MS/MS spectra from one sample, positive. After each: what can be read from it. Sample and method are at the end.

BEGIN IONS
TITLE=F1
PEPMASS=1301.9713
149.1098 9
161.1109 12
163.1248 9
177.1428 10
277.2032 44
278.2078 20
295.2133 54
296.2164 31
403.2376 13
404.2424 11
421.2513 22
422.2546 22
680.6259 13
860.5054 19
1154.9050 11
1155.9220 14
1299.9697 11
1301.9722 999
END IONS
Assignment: No confident formula. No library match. It comes off at 6.0 min.

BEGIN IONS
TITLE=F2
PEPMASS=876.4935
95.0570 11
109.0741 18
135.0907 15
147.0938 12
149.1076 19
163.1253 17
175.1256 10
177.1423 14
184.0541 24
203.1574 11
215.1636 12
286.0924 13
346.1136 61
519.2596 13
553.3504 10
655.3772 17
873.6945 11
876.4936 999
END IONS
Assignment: Fragments with one fitting formula: 149.1076 C9H13N2+. No confident formula. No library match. It comes off at 5.8 min.

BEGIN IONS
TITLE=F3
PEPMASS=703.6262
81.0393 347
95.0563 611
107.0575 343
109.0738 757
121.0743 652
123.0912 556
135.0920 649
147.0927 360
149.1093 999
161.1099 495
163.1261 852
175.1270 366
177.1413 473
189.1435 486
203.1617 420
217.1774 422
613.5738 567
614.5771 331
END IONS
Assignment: Fragments with one fitting formula: 135.0920 C8H11N2+, 123.0912 C7H11N2+. No confident formula. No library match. It comes off at 5.7 min.

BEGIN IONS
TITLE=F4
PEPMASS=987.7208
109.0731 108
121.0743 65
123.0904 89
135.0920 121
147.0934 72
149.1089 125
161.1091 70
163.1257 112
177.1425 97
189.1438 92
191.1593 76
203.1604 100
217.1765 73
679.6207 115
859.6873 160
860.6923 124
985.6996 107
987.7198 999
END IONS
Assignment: Fragments with one fitting formula: 135.0920 C8H11N2+. No confident formula. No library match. It comes off at 5.4 min.

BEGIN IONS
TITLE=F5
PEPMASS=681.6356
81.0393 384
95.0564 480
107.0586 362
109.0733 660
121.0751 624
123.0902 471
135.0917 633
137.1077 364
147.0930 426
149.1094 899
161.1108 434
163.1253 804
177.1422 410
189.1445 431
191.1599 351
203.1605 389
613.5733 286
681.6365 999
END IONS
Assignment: Mass differences fit C5H8 to 613.5733. Fragments with one fitting formula: 137.1077 C8H13N2+, 135.0917 C8H11N2+. No confident formula. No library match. It comes off at 5.6 min.

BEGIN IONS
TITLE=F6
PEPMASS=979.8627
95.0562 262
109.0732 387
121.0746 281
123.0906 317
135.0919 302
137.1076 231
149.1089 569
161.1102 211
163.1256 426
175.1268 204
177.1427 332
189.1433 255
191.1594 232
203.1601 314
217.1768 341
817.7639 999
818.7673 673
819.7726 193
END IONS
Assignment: Fragments with one fitting formula: 137.1076 C8H13N2+, 135.0919 C8H11N2+. No confident formula. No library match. It comes off at 5.5 min.

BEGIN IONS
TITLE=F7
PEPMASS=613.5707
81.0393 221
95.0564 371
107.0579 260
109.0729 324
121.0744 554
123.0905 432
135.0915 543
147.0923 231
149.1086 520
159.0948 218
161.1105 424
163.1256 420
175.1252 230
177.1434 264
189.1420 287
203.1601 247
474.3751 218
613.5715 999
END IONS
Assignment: Fragments with one fitting formula: 135.0915 C8H11N2+. No confident formula. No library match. It comes off at 5.7 min.

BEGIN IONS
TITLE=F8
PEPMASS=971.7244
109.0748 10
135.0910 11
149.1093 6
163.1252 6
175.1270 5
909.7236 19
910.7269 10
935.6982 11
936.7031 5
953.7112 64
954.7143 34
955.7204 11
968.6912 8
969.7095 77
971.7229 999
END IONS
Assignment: Mass differences fit H2O to 953.7112, 2 H2O to 935.6982. Fragments with one fitting formula: 135.0910 C8H11N2+. No confident formula. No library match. It comes off at 6.1 min.

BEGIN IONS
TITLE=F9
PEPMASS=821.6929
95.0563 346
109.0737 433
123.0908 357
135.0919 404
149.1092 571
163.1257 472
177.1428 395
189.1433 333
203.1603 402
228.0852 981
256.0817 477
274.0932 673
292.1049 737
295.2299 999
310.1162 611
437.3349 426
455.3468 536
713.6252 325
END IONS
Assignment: Fragments with one fitting formula: 135.0919 C8H11N2+, 123.0908 C7H11N2+. No confident formula. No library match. It comes off at 5.5 min.

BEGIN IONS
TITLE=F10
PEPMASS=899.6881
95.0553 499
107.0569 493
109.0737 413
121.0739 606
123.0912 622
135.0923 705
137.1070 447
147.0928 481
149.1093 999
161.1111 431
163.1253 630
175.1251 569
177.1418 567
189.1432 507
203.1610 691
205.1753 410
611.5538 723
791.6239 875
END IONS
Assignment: Fragments with one fitting formula: 137.1070 C8H13N2+, 123.0912 C7H11N2+. No confident formula. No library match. It comes off at 6.3 min.

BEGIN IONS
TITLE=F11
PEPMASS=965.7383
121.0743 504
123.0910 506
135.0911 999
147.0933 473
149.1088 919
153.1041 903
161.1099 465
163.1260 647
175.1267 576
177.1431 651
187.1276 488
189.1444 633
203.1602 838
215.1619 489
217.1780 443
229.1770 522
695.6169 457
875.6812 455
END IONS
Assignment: Fragments with one fitting formula: 135.0911 C8H11N2+, 123.0910 C7H11N2+. No confident formula. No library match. It comes off at 5.8 min.

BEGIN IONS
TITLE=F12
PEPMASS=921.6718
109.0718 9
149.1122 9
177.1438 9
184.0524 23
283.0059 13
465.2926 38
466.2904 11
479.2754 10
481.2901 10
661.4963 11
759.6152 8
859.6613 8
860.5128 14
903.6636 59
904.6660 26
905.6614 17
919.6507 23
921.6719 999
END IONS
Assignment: Mass differences fit C6H10O5 to 759.6152. No confident formula. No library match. It comes off at 5.9 min.

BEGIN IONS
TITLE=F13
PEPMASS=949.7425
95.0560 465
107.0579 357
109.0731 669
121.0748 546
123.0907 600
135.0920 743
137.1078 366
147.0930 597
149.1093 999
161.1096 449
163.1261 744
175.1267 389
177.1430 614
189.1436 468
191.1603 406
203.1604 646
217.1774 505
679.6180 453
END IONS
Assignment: Fragments with one fitting formula: 137.1078 C8H13N2+, 135.0920 C8H11N2+. No confident formula. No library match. It comes off at 5.5 min.

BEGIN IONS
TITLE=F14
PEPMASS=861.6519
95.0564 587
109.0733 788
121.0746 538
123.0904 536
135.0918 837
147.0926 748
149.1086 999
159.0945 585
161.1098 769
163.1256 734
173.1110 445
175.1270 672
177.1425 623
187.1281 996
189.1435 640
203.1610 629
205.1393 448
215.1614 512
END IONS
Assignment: Fragments with one fitting formula: 135.0918 C8H11N2+. No confident formula. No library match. It comes off at 5.4 min.

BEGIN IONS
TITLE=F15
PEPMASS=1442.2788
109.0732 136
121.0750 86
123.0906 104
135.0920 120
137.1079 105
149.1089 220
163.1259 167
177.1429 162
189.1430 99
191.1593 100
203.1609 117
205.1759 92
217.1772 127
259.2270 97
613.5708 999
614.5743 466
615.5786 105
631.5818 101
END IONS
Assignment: Fragments with one fitting formula: 137.1079 C8H13N2+, 135.0920 C8H11N2+. No confident formula. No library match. It comes off at 5.7 min.

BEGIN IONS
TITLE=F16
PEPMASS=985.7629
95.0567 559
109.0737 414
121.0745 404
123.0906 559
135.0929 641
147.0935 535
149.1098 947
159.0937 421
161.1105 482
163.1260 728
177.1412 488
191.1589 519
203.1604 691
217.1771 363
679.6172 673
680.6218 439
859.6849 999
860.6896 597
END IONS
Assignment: No confident formula. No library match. It comes off at 6.3 min.

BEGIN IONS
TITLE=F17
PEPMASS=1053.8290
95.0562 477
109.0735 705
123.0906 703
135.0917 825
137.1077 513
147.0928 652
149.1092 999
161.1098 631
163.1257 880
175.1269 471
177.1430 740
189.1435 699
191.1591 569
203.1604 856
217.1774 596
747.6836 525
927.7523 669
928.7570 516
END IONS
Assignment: Fragments with one fitting formula: 137.1077 C8H13N2+, 135.0917 C8H11N2+. No confident formula. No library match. It comes off at 5.5 min.

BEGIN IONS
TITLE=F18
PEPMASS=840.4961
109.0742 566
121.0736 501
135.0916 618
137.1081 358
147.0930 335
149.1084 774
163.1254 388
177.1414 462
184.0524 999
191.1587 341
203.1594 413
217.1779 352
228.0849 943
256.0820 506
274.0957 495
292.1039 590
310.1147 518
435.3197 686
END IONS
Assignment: Fragments with one fitting formula: 137.1081 C8H13N2+, 135.0916 C8H11N2+. No confident formula. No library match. It comes off at 5.4 min.

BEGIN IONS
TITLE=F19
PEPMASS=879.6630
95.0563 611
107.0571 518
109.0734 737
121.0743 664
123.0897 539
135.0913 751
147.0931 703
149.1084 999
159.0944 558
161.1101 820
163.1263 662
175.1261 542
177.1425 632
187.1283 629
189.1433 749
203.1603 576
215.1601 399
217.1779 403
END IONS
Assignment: Fragments with one fitting formula: 135.0913 C8H11N2+. No confident formula. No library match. It comes off at 5.4 min.

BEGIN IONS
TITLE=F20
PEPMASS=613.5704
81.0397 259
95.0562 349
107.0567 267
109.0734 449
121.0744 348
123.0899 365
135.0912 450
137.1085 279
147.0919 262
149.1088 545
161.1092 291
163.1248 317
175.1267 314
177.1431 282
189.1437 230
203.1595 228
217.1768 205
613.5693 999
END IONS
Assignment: Fragments with one fitting formula: 147.0919 C9H11N2+, 135.0912 C8H11N2+. No confident formula. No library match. It comes off at 6.3 min.

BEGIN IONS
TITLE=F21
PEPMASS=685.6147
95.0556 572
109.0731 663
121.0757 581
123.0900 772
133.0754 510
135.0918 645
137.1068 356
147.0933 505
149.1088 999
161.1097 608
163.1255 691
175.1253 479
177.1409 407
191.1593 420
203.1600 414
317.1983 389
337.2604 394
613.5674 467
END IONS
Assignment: Fragments with one fitting formula: 137.1068 C8H13N2+, 135.0918 C8H11N2+, 133.0754 C8H9N2+, 121.0757 C7H9N2+. No confident formula. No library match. It comes off at 6.3 min.

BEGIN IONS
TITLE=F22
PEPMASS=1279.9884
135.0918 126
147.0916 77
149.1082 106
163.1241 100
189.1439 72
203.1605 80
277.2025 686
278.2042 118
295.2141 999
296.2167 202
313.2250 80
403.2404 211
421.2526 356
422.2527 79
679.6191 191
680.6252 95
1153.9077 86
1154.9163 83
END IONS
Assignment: Fragments with one fitting formula: 147.0916 C9H11N2+, 135.0918 C8H11N2+. No confident formula. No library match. It comes off at 6.0 min.

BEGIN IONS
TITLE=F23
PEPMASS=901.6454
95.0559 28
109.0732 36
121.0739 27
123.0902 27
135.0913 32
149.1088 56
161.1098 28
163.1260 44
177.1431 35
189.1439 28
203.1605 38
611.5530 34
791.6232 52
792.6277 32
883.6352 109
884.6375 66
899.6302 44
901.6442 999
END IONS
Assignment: Mass differences fit H2O to 883.6352. Fragments with one fitting formula: 135.0913 C8H11N2+. No confident formula. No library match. It comes off at 5.4 min.

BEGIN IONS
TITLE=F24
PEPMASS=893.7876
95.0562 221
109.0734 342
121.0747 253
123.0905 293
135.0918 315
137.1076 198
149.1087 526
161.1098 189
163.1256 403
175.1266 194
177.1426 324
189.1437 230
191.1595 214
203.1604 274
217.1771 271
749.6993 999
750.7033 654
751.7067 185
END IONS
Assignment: Fragments with one fitting formula: 137.1076 C8H13N2+, 135.0918 C8H11N2+. No confident formula. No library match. It comes off at 5.6 min.

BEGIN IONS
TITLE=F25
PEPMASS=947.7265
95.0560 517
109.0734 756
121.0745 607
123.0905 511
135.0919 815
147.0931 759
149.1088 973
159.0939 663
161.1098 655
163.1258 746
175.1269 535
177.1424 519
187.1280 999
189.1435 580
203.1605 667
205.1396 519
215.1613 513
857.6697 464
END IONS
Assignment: Fragments with one fitting formula: 135.0919 C8H11N2+. No confident formula. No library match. It comes off at 5.3 min.

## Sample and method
Species: Gymnopilus ventricosus
Mass spectrometer: impact HD
Material: mushroom fruiting body tissue
Extract: methanol
Setting: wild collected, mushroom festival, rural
Dataset: Mount Pisgah Mushrooms 2019 Samples
Keywords: Mushrooms, Mount Pisgah
